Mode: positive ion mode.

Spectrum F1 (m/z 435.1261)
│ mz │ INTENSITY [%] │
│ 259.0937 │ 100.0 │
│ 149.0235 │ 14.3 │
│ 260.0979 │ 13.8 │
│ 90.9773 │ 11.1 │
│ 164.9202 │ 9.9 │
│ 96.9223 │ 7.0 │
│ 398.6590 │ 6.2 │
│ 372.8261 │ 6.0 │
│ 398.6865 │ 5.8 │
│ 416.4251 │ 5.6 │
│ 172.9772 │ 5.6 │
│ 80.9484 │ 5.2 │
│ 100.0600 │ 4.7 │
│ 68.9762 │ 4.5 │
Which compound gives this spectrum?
Tentative composition C19H24NaO10+. A better scan would help confirm this. Estimated probability 0.73. Eluted at 178 s.
Peaks: 259.0937 C13H16NaO4+ (loss of C6H8O6); 149.0235 C8H5O3+

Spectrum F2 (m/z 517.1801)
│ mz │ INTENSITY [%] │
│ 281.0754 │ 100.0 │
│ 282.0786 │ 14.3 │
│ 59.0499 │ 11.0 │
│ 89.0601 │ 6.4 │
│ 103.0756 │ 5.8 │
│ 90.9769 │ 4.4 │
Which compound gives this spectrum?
Low-mass fragments fit 103.0756 C5H11O2+, 89.0601 C4H9O2+. Formula: undetermined. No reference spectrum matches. Eluted at 208 s.

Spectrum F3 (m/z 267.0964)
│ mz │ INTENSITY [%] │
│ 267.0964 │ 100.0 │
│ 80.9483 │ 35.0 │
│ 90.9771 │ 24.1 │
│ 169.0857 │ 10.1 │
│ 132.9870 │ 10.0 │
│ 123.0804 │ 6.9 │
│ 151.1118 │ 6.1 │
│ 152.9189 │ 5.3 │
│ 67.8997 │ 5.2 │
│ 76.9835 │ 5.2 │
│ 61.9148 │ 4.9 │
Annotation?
Low-mass fragments fit 123.0804 C8H11O+. Formula: undetermined. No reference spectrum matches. Eluted at 219 s.

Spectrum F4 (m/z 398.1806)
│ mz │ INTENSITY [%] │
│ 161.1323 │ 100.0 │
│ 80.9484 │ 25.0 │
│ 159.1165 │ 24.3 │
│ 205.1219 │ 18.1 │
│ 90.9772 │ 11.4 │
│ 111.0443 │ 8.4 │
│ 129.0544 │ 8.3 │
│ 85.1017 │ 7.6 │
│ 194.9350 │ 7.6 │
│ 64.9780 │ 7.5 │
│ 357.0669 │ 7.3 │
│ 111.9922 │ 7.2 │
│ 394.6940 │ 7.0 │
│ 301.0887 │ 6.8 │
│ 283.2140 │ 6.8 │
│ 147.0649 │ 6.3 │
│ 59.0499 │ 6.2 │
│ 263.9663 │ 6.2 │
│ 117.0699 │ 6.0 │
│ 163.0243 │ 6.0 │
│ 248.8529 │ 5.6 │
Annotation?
Candidate ion formulas, none certain: C19H28NO8+, score 0.53. If right, neutral C19H24O8, [M+NH4]+. Assuming C19H28NO8+: assigned ions: 205.1219 C13H17O2+, 163.0243 C5H7O6+, 161.1323 C12H17+, 159.1165 C12H15+, 147.0649 C6H11O4+, 129.0544 C6H9O3+, 117.0699 C9H9+, 111.0443 C6H7O2+, 85.1017 C6H13+, 59.0499 C3H7O+. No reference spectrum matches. Eluted at 231 s.

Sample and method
Organism or sample type: Homo sapiens
Instrument: Q Exactive
This injection: material: blood plasma
Data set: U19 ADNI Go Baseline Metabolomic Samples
